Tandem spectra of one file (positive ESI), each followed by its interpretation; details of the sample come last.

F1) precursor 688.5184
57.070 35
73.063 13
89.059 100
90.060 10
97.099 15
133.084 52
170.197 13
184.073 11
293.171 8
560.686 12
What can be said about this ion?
Best ion formula, uncertain: C34H74NO12+. A better scan would help confirm this. Confidence 0.73. RT 1.8 min.
Chance of each structure for C34H70O12 [M+NH4]+: 0.15 CCCCCCCCCCCCOCCOCCOCCOCCOCCOCCOCCOCCOCCOCCOCCO; 0.85 none of these

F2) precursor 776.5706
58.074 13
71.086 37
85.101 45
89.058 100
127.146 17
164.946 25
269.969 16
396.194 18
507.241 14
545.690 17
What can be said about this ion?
Best ion formula, uncertain: C38H82NO14+. A better scan would help confirm this. RT 1.8 min.

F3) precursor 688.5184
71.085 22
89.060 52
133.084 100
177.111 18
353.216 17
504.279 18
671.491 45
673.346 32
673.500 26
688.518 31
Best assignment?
Precursor loses NH3 to 671.491. Fragment formulas: 671.491 C34H71O12+, 89.060 C4H9O2+. C34H74NO12+; most likely C34H70O12 as [M+NH4]+. No structure assigned. RT 1.8 min.

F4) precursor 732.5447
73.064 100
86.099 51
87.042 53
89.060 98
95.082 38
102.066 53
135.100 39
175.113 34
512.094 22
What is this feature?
Ion formula C36H78NO13+; adduct and structure open. A better scan would help confirm this. Much of the strong signal is not assigned to this ion. RT 1.8 min.

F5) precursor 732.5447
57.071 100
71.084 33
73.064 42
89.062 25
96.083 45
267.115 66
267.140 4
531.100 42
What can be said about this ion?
Ion formula C36H78NO13+; adduct and structure open. A better scan would help confirm this. RT 1.8 min.

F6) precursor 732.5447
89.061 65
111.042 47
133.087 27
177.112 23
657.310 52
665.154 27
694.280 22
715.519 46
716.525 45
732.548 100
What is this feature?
Precursor loses NH3 to 715.519. Fragment formulas: 715.519 C36H75O13+, 177.112 C8H17O4+, 89.061 C4H9O2+. C36H78NO13+; most likely C36H74O13 as [M+NH4]+. No structure assigned. RT 1.8 min.

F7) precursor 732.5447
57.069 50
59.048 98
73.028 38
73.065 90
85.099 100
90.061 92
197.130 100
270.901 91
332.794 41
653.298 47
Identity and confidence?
Best ion formula, uncertain: C36H78NO13+. A better scan would help confirm this. Much of the strong signal is not assigned to this ion. RT 1.8 min.

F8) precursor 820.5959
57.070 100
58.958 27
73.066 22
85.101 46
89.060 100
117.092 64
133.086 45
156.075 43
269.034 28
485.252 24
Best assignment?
C40H86NO15+; most likely C40H82O15 as [M+NH4]+. No structure assigned. A better scan would help confirm this. Confidence 0.80. RT 1.8 min.
Chance of each structure for C40H82O15 [M+NH4]+: 0.30 CCCCCCCCCCCCOCCOCCOCCOCCOCCOCCOCCOCCOCCOCCOCCOCCOCCOCCO; 0.70 none of these

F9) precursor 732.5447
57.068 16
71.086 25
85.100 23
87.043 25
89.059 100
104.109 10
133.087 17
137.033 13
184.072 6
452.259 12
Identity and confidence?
[M+NH4]+ of C36H74O13; a weak lead is CCCCCCCCCCCCOCCOCCOCCOCCOCCOCCOCCOCCOCCOCCOCCOCCO or something close to it. A better scan would help confirm this. Confidence 0.52. RT 1.8 min.
Chance of each structure for C36H74O13 [M+NH4]+: 0.52 CCCCCCCCCCCCOCCOCCOCCOCCOCCOCCOCCOCCOCCOCCOCCOCCO; 0.06 CCCCCCOCCOCCOCCOCCOCCOCCOCCOCCOCCOCCOCCOCCOCCCCCC; 0.06 CCCCCCCCOCCOCCOCCOCCOCCOCCOCCOCCOCCOCCOCCOCCOCCCC; 0.06 CCCCCCCOCCOCCOCCOCCOCCOCCOCCOCCOCCOCCOCCOCCOCCCCC; 0.04 CCCCCCCCCCCCC(O)COCCOCCOCCOCCOCCOCCOCCOCCOCCOCCOCCO; 0.26 none of these

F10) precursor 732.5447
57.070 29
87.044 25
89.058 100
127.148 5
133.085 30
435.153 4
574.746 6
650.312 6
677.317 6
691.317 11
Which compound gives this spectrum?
Ion formula C36H78NO13+; adduct and structure open. A better scan would help confirm this. Much of the strong signal is not assigned to this ion. RT 1.8 min.

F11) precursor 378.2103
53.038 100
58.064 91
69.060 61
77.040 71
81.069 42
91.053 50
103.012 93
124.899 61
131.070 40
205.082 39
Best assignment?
Low-mass fragments fit 58.064 C3H8N+, 53.038 C4H5+. No confident formula. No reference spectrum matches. RT 1.8 min.

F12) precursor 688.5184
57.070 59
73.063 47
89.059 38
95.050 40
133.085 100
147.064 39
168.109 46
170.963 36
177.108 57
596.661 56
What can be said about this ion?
Assigned ions: 133.085 C6H13O3+, 95.050 C6H7O+, 89.059 C4H9O2+, 57.070 C4H9+. C34H74NO12+; most likely C34H70O12 as [M+NH4]+. No structure assigned. RT 1.8 min.

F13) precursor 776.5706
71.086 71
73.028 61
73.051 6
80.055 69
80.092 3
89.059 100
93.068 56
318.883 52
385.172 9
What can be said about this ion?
[M+NH4]+ of C38H78O14; a weak lead is CCCCCCCCCCCCOCCOCCOCCOCCOCCOCCOCCOCCOCCOCCOCCOCCOCCO or something close to it. A better scan would help confirm this. Confidence 0.64. RT 1.8 min.
Chance of each structure for C38H78O14 [M+NH4]+: 0.64 CCCCCCCCCCCCOCCOCCOCCOCCOCCOCCOCCOCCOCCOCCOCCOCCOCCO; 0.36 none of these

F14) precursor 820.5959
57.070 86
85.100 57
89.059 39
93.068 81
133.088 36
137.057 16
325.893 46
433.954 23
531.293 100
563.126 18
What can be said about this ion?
Best ion formula, uncertain: C40H86NO15+. A better scan would help confirm this. RT 1.8 min.

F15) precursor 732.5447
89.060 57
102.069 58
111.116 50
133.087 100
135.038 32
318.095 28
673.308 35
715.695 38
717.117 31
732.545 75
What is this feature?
Assigned ions: 111.116 C8H15+, 89.060 C4H9O2+. C36H78NO13+; most likely C36H74O13 as [M+NH4]+. No structure assigned. RT 1.8 min.

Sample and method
Organism: Tunicata
Mass spectrometer: 6545 Q-TOF LC/MS
Preparation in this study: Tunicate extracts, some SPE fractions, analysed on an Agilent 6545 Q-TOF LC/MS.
Material: tunicate
Method: Agilent 6545 Q-TOF LC/MS
Title: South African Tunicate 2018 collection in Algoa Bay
